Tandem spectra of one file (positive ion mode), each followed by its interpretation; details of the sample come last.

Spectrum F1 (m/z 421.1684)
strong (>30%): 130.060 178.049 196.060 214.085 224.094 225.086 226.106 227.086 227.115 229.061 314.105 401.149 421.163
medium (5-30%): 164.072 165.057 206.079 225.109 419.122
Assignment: Unknown. Observed at 2.3 min.

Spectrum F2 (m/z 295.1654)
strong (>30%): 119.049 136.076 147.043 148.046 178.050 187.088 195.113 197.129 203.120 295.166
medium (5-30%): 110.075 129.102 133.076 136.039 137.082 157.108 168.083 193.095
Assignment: C15H23N2O4+; most likely C15H22N2O4 as [M+H]+. No structure assigned. Class: Carboxylic acids and derivatives. This scan alone may not settle the call. Observed at 2.4 min.

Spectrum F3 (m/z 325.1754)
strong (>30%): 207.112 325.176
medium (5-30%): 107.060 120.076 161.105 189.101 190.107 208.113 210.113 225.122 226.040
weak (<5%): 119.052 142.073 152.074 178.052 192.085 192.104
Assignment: Tentative composition C16H25N2O5+. Observed at 2.5 min.

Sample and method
Listed for the study as a whole: Homo sapiens, Rattus norvegicus
Instrument: maXis
Preparation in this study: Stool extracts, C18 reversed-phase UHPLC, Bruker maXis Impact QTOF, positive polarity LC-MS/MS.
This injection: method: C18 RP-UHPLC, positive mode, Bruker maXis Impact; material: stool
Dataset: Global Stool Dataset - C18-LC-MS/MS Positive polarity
